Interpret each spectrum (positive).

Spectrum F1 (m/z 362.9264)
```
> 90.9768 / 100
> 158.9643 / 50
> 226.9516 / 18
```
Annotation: Likely inorganic or metal-containing ion. RT 11.3 min.

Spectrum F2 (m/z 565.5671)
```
> 281.2955 / 30 "C18H37N2+"
> 282.2795 / 100 "C18H36NO+"
> 299.3063 / 24 "C18H39N2O+"
> 309.3266 / 31 "C20H41N2+"
> 310.3108 / 96 "C20H40NO+"
> 327.3373 / 26 "C20H43N2O+"
> 565.5692 / 17 "precursor"
```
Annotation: [M+H]+ of C36H72N2O2; probably N-[2-(hexadecanoylamino)ethyl]octadecanamide, CCCCCCCCCCCCCCCCCC(=O)NCCNC(=O)CCCCCCCCCCCCCCC or a near isomer. Class: Fatty Acyls. RT 11.3 min.
Ranked candidates for C36H72N2O2 [M+H]+: N-[2-(hexadecanoylamino)ethyl]octadecanamide, CCCCCCCCCCCCCCCCCC(=O)NCCNC(=O)CCCCCCCCCCCCCCC 0.73 | not listed 0.27

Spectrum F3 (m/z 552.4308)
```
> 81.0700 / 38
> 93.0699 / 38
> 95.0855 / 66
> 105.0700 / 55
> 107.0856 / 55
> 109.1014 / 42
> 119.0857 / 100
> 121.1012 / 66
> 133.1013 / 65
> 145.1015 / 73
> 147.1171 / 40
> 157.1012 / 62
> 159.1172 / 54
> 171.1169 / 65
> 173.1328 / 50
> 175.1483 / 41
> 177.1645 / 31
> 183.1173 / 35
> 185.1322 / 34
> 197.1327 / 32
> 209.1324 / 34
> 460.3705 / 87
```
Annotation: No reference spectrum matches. Formula: undetermined. Fragments with one fitting formula: 173.1328 C13H17+, 171.1169 C13H15+, 159.1172 C12H15+, 157.1012 C12H13+, 147.1171 C11H15+, 145.1015 C11H13+, 133.1013 C10H13+, 121.1012 C9H13+, 119.0857 C9H11+, 109.1014 C8H13+, 107.0856 C8H11+, 105.0700 C8H9+, 95.0855 C7H11+, 93.0699 C7H9+, 81.0700 C6H9+. RT 11.3 min.

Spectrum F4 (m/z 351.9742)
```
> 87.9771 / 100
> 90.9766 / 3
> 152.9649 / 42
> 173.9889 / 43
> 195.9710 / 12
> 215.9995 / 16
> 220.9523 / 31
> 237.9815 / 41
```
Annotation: Likely inorganic or metal-containing ion. RT 11.3 min.

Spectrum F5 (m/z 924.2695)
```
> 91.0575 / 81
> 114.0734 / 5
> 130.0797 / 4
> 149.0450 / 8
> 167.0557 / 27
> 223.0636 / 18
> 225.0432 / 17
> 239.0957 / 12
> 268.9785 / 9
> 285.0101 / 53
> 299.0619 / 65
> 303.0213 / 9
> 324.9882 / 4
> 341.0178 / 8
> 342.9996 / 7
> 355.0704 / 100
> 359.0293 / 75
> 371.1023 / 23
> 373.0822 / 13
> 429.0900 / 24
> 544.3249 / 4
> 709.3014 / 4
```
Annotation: Likely siloxane background ion. RT 11.4 min.

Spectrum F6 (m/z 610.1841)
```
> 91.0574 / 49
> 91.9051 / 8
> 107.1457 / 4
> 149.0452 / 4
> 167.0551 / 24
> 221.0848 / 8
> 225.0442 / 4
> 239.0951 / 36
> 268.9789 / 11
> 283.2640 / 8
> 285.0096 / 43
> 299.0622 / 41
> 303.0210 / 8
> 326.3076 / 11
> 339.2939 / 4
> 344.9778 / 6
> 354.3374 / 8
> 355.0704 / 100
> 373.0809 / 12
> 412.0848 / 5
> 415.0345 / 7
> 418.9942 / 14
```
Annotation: Likely siloxane background ion. RT 11.5 min.

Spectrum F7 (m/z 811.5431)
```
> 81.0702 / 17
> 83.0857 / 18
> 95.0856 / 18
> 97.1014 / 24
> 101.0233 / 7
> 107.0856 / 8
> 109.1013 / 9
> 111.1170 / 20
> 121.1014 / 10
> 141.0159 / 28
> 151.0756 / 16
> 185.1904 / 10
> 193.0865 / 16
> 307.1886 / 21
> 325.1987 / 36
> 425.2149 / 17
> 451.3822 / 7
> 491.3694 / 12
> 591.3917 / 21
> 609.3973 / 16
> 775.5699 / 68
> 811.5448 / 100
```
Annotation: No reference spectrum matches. Formula: undetermined. Fragments with one fitting formula: 151.0756 C9H11O2+, 121.1014 C9H13+, 111.1170 C8H15+, 109.1013 C8H13+, 107.0856 C8H11+, 101.0233 C4H5O3+, 97.1014 C7H13+, 95.0856 C7H11+, 83.0857 C6H11+, 81.0702 C6H9+. RT 11.6 min.

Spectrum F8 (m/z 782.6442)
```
> 81.0701 / 54 "C6H9+"
> 93.0700 / 25 "C7H9+"
> 95.0856 / 57 "C7H11+"
> 105.0699 / 18 "C8H9+"
> 107.0856 / 34 "C8H11+"
> 109.1013 / 55 "C8H13+"
> 119.0857 / 22 "C9H11+"
> 121.1012 / 33 "C9H13+"
> 123.1172 / 23 "C9H15+"
> 133.1014 / 21 "C10H13+"
> 135.1169 / 30 "C10H15+"
> 145.1015 / 13 "C11H13+"
> 147.1167 / 22 "C11H15+"
> 149.1327 / 24 "C11H17+"
> 151.0755 / 100 "C9H11O2+"
> 159.1170 / 17 "C12H15+"
> 161.1329 / 19 "C12H17+"
> 163.1482 / 12 "C12H19+"
> 173.1326 / 13 "C13H17+"
> 175.1483 / 21 "C13H19+"
> 187.1483 / 14 "C14H19+"
> 203.1798 / 12 "C15H23+"
```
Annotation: Best ion formula, uncertain: C53H84NO3+. RT 11.6 min.
Ranked candidates for C53H80O3 [M+NH4]+: CC(C)=CCCC(C)=CCCC(C)=CCCC(C)=CCCC(C)=CCCC(C)=CCCC(C)=CCCC(C)=CC(O)CC(C)=CCC1=CC(=O)C(C)=C(C)C1=O 0.11 | not listed 0.89

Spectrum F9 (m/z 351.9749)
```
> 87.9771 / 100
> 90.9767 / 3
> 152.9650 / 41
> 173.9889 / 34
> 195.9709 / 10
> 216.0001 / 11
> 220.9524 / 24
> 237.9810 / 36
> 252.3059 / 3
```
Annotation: Likely inorganic or metal-containing ion. RT 11.7 min.

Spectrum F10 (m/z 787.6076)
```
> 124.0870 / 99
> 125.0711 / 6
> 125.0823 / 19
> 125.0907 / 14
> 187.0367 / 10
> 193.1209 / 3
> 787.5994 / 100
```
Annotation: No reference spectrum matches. Formula: undetermined. Fragments with one fitting formula: 125.0823 C5H9N4+, 125.0711 C6H9N2O+, 124.0870 C6H10N3+. RT 11.7 min.

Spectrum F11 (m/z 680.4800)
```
> 327.0778 / 11 "C18H16O4P+"
> 383.1407 / 27 "C22H24O4P+"
> 439.2033 / 52 "C26H32O4P+"
> 495.2659 / 100 "C30H40O4P+"
> 551.3282 / 52 "C34H48O4P+"
> 607.3911 / 49 "C38H56O4P+ loss of C4H11N"
> 663.4537 / 33 "C42H64O4P+ loss of NH3"
```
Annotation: Likely Tris(2,4-di-tert-butylphenyl)phosphate, CC(C)(C)c1ccc(OP(=O)(Oc2ccc(C(C)(C)C)cc2C(C)(C)C)Oc2ccc(C(C)(C)C)cc2C(C)(C)C)c(C(C)(C)C)c1 (C42H63O4P, [M+NH4]+). Class: Organic phosphoric acids and derivatives. RT 11.8 min.
Ranked candidates for C42H63O4P [M+NH4]+: Tris(2,4-di-tert-butylphenyl)phosphate, CC(C)(C)c1ccc(OP(=O)(Oc2ccc(C(C)(C)C)cc2C(C)(C)C)Oc2ccc(C(C)(C)C)cc2C(C)(C)C)c(C(C)(C)C)c1 0.84 | not listed 0.16

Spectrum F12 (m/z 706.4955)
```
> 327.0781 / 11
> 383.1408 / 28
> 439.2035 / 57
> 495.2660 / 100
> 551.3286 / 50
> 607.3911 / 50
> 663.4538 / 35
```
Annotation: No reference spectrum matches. Candidate ion formulas, none certain: C46H64N3O3+ 0.09. RT 11.8 min.

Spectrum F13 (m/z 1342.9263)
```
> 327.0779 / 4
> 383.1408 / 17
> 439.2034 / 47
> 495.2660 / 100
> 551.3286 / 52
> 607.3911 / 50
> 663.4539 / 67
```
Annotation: Best ion formula, uncertain: C84H130NO8P2+. This ion alone may not settle the call. Much of the strong signal is not assigned to this ion. RT 11.8 min.

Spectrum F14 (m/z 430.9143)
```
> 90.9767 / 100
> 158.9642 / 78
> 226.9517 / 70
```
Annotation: Reads as salt cluster ion (C6H6O12Na7+). RT 11.9 min.

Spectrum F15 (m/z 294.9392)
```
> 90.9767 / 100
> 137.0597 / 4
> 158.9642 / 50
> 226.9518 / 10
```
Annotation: Likely inorganic or metal-containing ion. RT 11.9 min.

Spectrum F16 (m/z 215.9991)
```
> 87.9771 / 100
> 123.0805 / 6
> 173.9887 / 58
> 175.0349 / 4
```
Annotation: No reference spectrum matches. Formula: undetermined. Mass differences fit C2H2O to 173.9887. RT 12.0 min.

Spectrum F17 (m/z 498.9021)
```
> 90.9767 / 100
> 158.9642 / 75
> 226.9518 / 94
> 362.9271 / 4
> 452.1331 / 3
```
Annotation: Reads as salt cluster ion (C7H3O10F6Na6+). RT 12.1 min.

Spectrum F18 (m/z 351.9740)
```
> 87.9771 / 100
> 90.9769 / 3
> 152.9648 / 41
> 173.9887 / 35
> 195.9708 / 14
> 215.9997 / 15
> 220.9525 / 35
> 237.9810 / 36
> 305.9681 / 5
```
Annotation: Likely inorganic or metal-containing ion. RT 12.1 min.

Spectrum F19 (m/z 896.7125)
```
> 79.0545 / 5 "C6H7+"
> 81.0701 / 29 "C6H9+"
> 93.0699 / 12 "C7H9+"
> 95.0856 / 23 "C7H11+"
> 105.0700 / 7 "C8H9+"
> 107.0856 / 15 "C8H11+"
> 109.1012 / 20 "C8H13+"
> 119.0856 / 10 "C9H11+"
> 121.1012 / 17 "C9H13+"
> 123.1168 / 11 "C9H15+"
> 133.1013 / 8 "C10H13+"
> 135.1168 / 12 "C10H15+"
> 147.1169 / 10 "C11H15+"
> 149.1327 / 11 "C11H17+"
> 151.0755 / 7 "C9H11O2+"
> 159.1171 / 6 "C12H15+"
> 161.1327 / 9 "C12H17+"
> 163.1482 / 6 "C12H19+"
> 169.0863 / 6 "C9H13O3+"
> 175.1483 / 6 "C13H19+"
> 197.0809 / 100 "C10H13O4+"
> 237.1123 / 6 "C13H17O4+"
```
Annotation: Best ion formula, uncertain: C59H94NO5+. RT 12.2 min.

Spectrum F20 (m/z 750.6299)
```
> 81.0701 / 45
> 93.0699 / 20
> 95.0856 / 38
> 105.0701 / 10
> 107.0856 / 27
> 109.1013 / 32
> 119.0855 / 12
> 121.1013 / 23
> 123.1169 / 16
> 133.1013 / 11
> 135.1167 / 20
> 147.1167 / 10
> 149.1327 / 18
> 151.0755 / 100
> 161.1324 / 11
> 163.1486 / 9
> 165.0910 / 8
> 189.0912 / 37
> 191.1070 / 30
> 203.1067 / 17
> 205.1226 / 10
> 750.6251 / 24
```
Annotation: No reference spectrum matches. Formula: undetermined. Fragments with one fitting formula: 163.1486 C12H19+, 161.1324 C12H17+, 149.1327 C11H17+, 147.1167 C11H15+, 135.1167 C10H15+, 133.1013 C10H13+, 123.1169 C9H15+, 121.1013 C9H13+, 119.0855 C9H11+, 109.1013 C8H13+, 107.0856 C8H11+, 105.0701 C8H9+, 95.0856 C7H11+, 93.0699 C7H9+, 81.0701 C6H9+. RT 12.2 min.

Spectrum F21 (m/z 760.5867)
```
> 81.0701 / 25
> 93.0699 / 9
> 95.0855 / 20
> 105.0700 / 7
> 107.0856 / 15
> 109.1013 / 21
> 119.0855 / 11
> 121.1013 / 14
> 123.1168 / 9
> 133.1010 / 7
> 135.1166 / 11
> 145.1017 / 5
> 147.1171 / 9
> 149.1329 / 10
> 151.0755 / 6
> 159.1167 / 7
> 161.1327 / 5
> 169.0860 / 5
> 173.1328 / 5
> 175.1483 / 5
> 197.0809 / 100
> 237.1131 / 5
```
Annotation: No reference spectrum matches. Formula: undetermined. Fragments with one fitting formula: 173.1328 C13H17+, 161.1327 C12H17+, 159.1167 C12H15+, 149.1329 C11H17+, 147.1171 C11H15+, 145.1017 C11H13+, 135.1166 C10H15+, 133.1010 C10H13+, 123.1168 C9H15+, 121.1013 C9H13+, 119.0855 C9H11+, 109.1013 C8H13+, 107.0856 C8H11+, 105.0700 C8H9+, 95.0855 C7H11+, 93.0699 C7H9+, 81.0701 C6H9+. RT 12.2 min.

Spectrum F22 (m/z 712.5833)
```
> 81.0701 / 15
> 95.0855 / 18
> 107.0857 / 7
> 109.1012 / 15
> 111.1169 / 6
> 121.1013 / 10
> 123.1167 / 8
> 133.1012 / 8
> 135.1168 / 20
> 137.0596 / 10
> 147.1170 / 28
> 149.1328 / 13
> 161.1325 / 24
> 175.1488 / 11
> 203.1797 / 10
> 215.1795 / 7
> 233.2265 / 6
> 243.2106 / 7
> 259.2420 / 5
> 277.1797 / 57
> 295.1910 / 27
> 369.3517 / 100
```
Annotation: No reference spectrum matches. Candidate ion formulas, none certain: C40H78N3O7+ 0.12. Fragments with one fitting formula: 161.1325 C12H17+, 149.1328 C11H17+, 147.1170 C11H15+, 135.1168 C10H15+, 133.1012 C10H13+, 123.1167 C9H15+, 121.1013 C9H13+, 111.1169 C8H15+, 109.1012 C8H13+, 107.0857 C8H11+, 95.0855 C7H11+, 81.0701 C6H9+. RT 12.3 min.

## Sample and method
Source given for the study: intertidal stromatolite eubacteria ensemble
Mass spectrometer: Q Exactive
Preparation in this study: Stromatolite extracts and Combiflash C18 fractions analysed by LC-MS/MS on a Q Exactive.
Run details: setting: intertidal pool
Title: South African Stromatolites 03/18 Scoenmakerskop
